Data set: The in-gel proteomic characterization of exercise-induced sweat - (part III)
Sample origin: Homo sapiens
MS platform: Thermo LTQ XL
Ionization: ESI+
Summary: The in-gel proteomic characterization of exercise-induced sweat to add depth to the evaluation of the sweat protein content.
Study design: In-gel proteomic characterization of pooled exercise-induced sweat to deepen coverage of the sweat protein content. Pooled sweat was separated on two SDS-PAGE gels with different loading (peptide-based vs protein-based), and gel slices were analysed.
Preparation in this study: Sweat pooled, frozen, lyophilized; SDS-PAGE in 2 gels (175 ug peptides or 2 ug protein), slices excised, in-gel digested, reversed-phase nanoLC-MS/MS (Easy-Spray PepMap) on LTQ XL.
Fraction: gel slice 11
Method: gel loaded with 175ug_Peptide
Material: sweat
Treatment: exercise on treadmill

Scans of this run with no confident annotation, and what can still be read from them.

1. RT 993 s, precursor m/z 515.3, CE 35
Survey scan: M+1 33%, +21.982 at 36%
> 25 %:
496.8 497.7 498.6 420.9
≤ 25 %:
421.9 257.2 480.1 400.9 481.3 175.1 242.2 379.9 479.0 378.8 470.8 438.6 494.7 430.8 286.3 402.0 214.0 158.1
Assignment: Best ion formula, uncertain: C22H43N8O6+. This spectrum alone may not be enough to confirm it.

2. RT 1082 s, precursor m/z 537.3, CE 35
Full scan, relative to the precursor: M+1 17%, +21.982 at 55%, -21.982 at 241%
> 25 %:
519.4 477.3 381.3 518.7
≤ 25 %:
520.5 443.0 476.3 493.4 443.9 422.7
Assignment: Best ion formula, uncertain: C33H46O4P+. This spectrum alone may not be enough to confirm it.

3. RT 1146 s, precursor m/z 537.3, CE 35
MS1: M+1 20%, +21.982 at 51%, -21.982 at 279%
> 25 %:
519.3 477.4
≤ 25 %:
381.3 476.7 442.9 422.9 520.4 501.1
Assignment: Best ion formula, uncertain: C33H46O4P+. This spectrum alone may not be enough to confirm it.

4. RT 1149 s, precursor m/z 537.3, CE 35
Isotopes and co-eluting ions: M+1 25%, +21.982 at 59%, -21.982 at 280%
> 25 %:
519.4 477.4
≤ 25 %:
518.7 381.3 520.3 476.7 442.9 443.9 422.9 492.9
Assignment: Best ion formula, uncertain: C33H46O4P+. This spectrum alone may not be enough to confirm it.

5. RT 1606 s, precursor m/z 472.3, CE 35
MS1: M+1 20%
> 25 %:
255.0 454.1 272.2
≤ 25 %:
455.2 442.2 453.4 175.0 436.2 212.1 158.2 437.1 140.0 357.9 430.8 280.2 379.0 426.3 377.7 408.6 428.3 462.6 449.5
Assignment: Best ion formula, uncertain: C22H43NNaO8+. This spectrum alone may not be enough to confirm it.

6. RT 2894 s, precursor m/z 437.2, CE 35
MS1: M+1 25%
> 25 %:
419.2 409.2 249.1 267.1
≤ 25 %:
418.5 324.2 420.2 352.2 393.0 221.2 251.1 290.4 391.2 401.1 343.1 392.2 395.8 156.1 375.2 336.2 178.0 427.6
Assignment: Best ion formula, uncertain: C21H34NaO8+. This spectrum alone may not be enough to confirm it.

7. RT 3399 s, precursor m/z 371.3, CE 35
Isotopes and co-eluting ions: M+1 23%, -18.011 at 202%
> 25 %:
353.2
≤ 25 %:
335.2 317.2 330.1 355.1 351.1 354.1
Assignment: Best ion formula, uncertain: C24H35O3+. This spectrum alone may not be enough to confirm it.

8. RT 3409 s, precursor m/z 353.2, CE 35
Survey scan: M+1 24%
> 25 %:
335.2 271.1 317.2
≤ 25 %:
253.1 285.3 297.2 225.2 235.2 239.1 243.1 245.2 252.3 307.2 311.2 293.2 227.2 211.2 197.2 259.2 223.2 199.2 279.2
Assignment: Best ion formula, uncertain: C24H33O2+. This spectrum alone may not be enough to confirm it.

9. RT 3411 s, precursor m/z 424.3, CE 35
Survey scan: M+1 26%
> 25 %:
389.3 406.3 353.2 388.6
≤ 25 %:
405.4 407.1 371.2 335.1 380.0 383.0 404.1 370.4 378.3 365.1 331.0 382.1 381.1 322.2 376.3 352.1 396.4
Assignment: Best ion formula, uncertain: C24H42NO5+. This spectrum alone may not be enough to confirm it.

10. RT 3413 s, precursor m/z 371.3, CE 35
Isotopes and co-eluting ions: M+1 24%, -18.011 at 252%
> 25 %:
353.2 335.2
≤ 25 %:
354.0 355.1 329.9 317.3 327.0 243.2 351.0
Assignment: Best ion formula, uncertain: C24H35O3+. This spectrum alone may not be enough to confirm it.

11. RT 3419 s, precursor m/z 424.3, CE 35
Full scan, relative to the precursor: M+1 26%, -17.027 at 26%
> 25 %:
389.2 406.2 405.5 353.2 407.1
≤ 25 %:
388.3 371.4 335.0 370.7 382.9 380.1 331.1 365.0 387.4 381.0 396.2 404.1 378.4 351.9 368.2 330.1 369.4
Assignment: Best ion formula, uncertain: C24H42NO5+. This spectrum alone may not be enough to confirm it.

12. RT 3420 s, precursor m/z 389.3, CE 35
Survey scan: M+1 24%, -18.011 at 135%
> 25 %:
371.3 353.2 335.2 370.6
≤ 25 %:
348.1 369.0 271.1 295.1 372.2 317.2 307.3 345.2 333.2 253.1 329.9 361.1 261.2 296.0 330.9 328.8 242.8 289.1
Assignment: Best ion formula, uncertain: C24H37O4+. This spectrum alone may not be enough to confirm it.

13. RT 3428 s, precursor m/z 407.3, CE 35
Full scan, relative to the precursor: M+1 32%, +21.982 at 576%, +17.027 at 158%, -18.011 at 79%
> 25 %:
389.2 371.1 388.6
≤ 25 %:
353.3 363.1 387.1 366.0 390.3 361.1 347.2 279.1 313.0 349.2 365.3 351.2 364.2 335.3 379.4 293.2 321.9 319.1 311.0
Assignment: Best ion formula, uncertain: C24H39O5+. This spectrum alone may not be enough to confirm it.

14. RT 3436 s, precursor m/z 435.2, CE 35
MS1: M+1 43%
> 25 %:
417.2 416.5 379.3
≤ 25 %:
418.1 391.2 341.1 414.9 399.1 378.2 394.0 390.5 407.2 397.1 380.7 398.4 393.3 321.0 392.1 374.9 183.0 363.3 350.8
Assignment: Best ion formula, uncertain: C22H36NaO7+. This spectrum alone may not be enough to confirm it.

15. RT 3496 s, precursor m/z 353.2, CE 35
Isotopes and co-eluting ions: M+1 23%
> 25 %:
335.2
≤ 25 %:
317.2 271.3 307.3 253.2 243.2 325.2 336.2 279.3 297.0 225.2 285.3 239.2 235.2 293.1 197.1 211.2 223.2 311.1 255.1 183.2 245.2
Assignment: Best ion formula, uncertain: C24H33O2+. This spectrum alone may not be enough to confirm it.

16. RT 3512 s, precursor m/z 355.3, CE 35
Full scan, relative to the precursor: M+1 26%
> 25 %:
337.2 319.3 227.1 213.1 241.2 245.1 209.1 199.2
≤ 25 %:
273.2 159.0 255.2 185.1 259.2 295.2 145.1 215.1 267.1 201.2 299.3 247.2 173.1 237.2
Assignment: Best ion formula, uncertain: C24H35O2+. This spectrum alone may not be enough to confirm it.

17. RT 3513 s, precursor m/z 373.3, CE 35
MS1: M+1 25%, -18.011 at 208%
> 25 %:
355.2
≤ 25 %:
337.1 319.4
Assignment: Best ion formula, uncertain: C24H37O3+. This spectrum alone may not be enough to confirm it.

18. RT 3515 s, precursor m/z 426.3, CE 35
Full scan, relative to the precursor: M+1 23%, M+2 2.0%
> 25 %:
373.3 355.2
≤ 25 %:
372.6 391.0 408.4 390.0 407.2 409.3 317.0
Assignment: Best ion formula, uncertain: C24H44NO5+. This spectrum alone may not be enough to confirm it.

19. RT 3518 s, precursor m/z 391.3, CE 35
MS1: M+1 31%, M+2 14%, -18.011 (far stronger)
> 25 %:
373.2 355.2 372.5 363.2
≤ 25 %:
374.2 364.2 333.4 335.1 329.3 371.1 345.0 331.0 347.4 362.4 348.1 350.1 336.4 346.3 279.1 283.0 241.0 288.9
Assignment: Best ion formula, uncertain: C24H39O4+. This spectrum alone may not be enough to confirm it.

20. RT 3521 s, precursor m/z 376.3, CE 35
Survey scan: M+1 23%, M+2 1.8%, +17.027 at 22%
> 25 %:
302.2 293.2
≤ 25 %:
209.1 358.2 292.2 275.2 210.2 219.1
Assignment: Best ion formula, uncertain: C21H34N3O3+. This spectrum alone may not be enough to confirm it.

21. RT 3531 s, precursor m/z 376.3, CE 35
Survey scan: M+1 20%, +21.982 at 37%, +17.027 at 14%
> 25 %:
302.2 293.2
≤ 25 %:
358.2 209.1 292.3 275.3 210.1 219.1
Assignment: Best ion formula, uncertain: C21H34N3O3+. This spectrum alone may not be enough to confirm it.
Possible structures for C21H33N3O3 [M+H]+ (probability): CC(C)(C)C(=O)Nc1cc(NC(=O)C(C)(C)C)cc(NC(=O)C(C)(C)C)c1, p=32%; CC(C)CC(=O)N1CCC(Oc2nc(C(C)C)nc3c2CCOCC3)CC1, p=7%; N-[3,5-bis(2-methylbutanoylamino)phenyl]-2-methylbutanamide, CCC(C)C(=O)Nc1cc(NC(=O)C(C)CC)cc(NC(=O)C(C)CC)c1, p=3%; not listed, p=58%

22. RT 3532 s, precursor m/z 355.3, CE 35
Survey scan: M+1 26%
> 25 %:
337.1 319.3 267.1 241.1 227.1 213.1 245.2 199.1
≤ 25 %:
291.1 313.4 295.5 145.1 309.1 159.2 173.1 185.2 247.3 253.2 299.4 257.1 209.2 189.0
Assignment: Best ion formula, uncertain: C24H35O2+. This spectrum alone may not be enough to confirm it.
